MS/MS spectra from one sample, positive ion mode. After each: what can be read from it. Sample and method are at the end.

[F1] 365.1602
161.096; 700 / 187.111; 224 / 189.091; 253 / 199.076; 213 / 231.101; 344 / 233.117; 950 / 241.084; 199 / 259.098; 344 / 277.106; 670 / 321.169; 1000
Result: Likely formula C19H24O7 ([M+H]+, ion C19H25O7+). RT 1.4 min.
Annotated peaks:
161.096: C11H13O+
187.111: C13H15O+ (loss of C6H10O6)
199.076: C13H11O2+ (loss of C6H14O5)
231.101: C14H15O3+ (loss of C5H10O4)
233.117: C14H17O3+ (loss of C5H8O4)
277.106: C15H17O5+ (loss of C4H8O2)
321.169: C18H25O5+ (loss of CO2)
Ranked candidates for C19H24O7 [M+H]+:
C=C1C(=O)OC2CC34OC3CCC(=CC(OC(=O)C(C)C)C12)COC4O 0.28
something else 0.72

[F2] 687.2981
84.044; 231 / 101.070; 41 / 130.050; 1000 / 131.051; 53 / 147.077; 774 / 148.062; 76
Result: Fragments with one fitting formula: 130.050 C5H8NO3+, 84.044 C4H6NO+. Commonly read as 84.044 (glutamate or glutamine fragment), though other structures fit. RT 1.5 min.

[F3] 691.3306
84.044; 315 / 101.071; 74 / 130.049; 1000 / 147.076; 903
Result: Fragments with one fitting formula: 130.049 C5H8NO3+, 101.071 C4H9N2O+, 84.044 C4H6NO+. Commonly read as 84.044 (glutamate or glutamine fragment), though other structures fit. RT 1.5 min.

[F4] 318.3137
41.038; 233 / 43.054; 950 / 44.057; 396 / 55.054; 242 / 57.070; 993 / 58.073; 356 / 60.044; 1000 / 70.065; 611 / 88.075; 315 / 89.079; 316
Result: Fragments with one fitting formula: 88.075 C4H10NO+, 70.065 C4H8N+, 60.044 C2H6NO+, 57.070 C4H9+, 55.054 C4H7+, 43.054 C3H7+, 41.038 C3H5+. Commonly read as 70.065 (proline immonium), though other structures fit. RT 1.7 min.

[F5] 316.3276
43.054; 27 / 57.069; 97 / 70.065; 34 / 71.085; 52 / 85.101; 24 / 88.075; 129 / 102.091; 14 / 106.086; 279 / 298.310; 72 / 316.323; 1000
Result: Fragments with one fitting formula: 106.086 C4H12NO2+, 88.075 C4H10NO+, 85.101 C6H13+, 71.085 C5H11+, 70.065 C4H8N+, 57.069 C4H9+, 43.054 C3H7+. RT 1.8 min.

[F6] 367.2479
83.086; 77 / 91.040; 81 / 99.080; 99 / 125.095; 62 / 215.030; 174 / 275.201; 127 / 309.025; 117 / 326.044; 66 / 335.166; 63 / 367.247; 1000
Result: Ion formula probably C21H35O5+. RT 2.2 min.

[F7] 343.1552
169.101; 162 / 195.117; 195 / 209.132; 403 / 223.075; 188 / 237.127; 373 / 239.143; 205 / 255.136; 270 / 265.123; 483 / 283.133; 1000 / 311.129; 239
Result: Likely formula C20H22O5 ([M+H]+, ion C20H23O5+). RT 2.3 min.
Annotated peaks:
169.101: C13H13+ (loss of C7H10O5)
195.117: C15H15+ (loss of C5H8O5)
209.132: C16H17+ (loss of C4H6O5)
223.075: C15H11O2+ (loss of C5H12O3)
237.127: C17H17O+ (loss of C3H6O4)
239.143: C17H19O+ (loss of C3H4O4)
255.136: C17H19O2+ (loss of C3H4O3)
283.133: C18H19O3+ (loss of C2H4O2)

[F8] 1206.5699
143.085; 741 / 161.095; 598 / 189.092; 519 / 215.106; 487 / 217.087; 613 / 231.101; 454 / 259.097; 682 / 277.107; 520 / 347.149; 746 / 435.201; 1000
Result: Tentatively CC=C(C)C(=O)OC1C(C)=C2C(C1OC(=O)CCC)C(C)(OC(C)=O)CC(OC(=O)CCC)C1(O)C2OC(=O)C1(C)O (C30H42O12, [2M+NH4]+). This ion alone may not settle the call. RT 3.0 min.
Annotated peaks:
143.085: C11H11+
161.095: C11H13O+
215.106: C14H15O2+
217.087: C16H11N+•
231.101: C14H15O3+
259.097: C15H15O4+
277.107: C18H15NO2+•
347.149: C19H23O6+
435.201: C23H31O8+

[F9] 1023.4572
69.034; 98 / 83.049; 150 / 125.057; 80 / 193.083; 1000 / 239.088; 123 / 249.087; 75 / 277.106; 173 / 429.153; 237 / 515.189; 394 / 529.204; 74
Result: Fragments with one fitting formula: 83.049 C5H7O+, 69.034 C4H5O+. RT 3.1 min.

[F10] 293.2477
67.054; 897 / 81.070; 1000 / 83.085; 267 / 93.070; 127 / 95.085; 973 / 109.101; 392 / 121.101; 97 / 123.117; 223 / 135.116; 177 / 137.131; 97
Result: Tentatively the lipid FA 18:3 methyl ester (C19H32O2, [M+H]+). RT 4.0 min.
Annotated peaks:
67.054: C5H7+
81.070: C6H9+
83.085: C6H11+
93.070: C7H9+
95.085: C7H11+ (loss of C12H22O2)
109.101: C8H13+ (loss of C11H20O2)
121.101: C9H13+ (loss of C10H20O2)
123.117: C9H15+ (loss of C10H18O2)
135.116: C10H15+ (loss of C9H18O2)
137.131: C10H17+ (loss of C9H16O2)

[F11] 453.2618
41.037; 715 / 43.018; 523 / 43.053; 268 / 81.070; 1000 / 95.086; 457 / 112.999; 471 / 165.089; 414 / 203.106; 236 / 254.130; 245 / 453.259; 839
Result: Fragments with one fitting formula: 95.086 C7H11+, 81.070 C6H9+, 43.053 C3H7+, 43.018 C2H3O+. RT 5.9 min.

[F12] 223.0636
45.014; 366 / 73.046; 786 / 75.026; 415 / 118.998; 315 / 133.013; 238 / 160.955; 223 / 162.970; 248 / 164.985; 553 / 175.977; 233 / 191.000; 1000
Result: Unknown. RT 6.0 min.

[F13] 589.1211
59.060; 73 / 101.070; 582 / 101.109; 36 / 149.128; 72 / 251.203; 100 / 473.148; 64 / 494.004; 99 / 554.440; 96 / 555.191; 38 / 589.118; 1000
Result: Fragments with one fitting formula: 149.128 C6H17N2O2+, 101.070 C4H9N2O+, 59.060 C2H7N2+. RT 6.3 min.

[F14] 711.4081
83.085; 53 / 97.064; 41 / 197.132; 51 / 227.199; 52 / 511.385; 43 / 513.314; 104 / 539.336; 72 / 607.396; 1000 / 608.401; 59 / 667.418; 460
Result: Ion formula probably C39H60NaO10+. RT 6.3 min.
Annotated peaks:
83.085: C6H11+
97.064: C6H9O+
197.132: C15H17+
227.199: C14H27O2+
513.314: C29H46NaO6+ (loss of C10H14O4)
539.336: C33H47O6+ (loss of C6H13NaO4)
667.418: C38H60NaO8+ (loss of CO2)

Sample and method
Sample origin: Thapsia garganica
Preparation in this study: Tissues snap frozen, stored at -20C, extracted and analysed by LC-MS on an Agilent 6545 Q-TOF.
Project: Thapsia Chemical Defense
MassIVE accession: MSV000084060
